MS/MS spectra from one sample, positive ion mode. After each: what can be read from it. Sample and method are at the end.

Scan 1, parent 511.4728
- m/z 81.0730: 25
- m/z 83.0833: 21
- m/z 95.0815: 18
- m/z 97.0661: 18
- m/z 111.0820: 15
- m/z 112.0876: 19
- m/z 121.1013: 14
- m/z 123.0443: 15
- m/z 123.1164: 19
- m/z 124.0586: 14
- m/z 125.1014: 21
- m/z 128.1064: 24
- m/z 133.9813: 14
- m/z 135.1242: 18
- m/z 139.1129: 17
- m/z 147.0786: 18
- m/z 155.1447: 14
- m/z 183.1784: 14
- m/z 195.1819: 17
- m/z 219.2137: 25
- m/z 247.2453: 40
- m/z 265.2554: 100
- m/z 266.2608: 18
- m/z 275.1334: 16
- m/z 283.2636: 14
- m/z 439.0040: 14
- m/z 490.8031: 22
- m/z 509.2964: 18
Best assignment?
Tentative composition C32H63O4+. Much of the strong signal is not assigned to this ion. RT = 482 s

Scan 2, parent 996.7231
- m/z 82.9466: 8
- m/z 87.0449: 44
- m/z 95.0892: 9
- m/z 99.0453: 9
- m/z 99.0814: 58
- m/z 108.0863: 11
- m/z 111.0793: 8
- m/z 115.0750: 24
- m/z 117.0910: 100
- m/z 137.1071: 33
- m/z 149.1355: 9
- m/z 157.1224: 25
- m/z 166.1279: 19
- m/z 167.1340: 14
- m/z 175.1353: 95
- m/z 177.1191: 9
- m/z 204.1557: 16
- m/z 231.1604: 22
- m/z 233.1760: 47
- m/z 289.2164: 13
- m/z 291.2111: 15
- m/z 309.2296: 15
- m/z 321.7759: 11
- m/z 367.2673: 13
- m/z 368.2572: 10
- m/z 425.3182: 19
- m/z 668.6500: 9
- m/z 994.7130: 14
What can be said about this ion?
By mass alone: 137.1071 C8H13N2+, 99.0814 C6H11O+, 87.0449 C4H7O2+. No confident formula. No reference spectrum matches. RT = 513 s

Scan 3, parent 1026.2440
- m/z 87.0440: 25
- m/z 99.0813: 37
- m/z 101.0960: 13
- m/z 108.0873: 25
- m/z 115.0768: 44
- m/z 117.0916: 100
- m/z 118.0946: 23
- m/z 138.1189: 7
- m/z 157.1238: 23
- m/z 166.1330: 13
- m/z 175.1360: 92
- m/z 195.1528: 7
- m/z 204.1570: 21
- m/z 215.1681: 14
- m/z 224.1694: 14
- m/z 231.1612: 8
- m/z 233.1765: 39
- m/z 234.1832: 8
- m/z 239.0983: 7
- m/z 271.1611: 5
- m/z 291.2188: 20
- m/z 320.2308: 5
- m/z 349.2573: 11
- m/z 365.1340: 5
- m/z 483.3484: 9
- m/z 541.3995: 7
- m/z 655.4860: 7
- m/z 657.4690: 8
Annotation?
By mass alone: 117.0916 C6H13O2+, 99.0813 C6H11O+, 87.0440 C4H7O2+. No confident formula. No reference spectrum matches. RT = 552 s

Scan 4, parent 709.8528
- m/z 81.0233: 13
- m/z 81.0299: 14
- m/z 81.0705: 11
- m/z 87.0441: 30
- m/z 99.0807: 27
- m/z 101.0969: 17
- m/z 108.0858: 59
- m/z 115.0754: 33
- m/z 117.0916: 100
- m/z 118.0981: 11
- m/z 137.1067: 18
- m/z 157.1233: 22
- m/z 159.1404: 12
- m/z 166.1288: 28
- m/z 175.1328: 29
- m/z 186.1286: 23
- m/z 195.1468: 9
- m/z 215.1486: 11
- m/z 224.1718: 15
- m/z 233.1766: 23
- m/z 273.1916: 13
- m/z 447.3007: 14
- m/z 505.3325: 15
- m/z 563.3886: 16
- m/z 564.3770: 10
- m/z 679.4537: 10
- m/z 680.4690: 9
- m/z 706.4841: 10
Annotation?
By mass alone: 157.1233 C9H17O2+, 137.1067 C8H13N2+, 118.0981 C4H12N3O+, 117.0916 C6H13O2+, 101.0969 C6H13O+, 87.0441 C4H7O2+, 81.0705 C6H9+. No confident formula. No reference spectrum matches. RT = 570 s

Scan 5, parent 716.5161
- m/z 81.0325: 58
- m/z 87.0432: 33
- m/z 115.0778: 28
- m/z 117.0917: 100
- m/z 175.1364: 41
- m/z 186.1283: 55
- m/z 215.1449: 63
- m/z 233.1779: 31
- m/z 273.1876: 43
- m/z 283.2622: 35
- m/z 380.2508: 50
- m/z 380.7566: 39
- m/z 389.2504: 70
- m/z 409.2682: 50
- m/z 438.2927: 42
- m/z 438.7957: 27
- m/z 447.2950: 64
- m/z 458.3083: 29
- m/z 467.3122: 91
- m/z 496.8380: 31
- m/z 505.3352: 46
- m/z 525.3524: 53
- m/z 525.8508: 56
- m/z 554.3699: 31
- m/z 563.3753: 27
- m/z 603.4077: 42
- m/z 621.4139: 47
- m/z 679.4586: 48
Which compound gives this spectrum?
By mass alone: 117.0917 C6H13O2+, 87.0432 C4H7O2+. No confident formula. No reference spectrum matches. RT = 579 s

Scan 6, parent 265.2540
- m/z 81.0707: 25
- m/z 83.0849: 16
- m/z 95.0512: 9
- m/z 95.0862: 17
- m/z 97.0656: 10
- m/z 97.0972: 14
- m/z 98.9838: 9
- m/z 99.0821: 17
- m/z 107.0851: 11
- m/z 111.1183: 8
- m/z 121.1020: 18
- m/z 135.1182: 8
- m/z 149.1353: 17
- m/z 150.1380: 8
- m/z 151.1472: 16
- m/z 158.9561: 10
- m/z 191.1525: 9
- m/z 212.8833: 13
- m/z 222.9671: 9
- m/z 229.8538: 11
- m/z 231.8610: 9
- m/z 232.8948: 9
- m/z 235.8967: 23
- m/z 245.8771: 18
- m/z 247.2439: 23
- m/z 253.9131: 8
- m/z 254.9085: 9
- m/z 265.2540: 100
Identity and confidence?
Tentative composition C18H33O+. RT = 588 s

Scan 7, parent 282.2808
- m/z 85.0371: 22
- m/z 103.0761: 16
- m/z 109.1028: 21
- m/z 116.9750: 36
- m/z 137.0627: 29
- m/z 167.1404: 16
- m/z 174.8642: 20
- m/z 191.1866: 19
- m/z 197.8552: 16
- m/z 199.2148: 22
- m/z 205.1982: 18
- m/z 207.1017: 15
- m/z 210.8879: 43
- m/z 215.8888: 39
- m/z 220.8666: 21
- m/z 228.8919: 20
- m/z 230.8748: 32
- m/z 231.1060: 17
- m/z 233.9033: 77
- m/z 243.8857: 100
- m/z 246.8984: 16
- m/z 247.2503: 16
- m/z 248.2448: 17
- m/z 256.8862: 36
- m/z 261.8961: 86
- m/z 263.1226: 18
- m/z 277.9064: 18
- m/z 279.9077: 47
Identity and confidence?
No confident formula. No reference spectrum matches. RT = 594 s

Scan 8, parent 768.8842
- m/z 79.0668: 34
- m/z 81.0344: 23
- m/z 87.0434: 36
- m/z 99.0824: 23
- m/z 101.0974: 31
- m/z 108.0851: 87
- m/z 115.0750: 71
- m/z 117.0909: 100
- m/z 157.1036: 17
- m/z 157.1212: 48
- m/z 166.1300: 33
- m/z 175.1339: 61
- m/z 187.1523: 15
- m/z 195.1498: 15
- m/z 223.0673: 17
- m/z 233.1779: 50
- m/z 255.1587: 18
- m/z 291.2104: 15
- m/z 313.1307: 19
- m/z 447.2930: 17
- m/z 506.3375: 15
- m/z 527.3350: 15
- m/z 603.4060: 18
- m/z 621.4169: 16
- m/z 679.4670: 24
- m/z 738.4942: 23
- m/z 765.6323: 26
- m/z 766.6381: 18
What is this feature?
By mass alone: 87.0434 C4H7O2+, 81.0344 C5H5O+. No confident formula. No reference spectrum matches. RT = 597 s

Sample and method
Instrument: maXis
Sample: run type: blank
Project: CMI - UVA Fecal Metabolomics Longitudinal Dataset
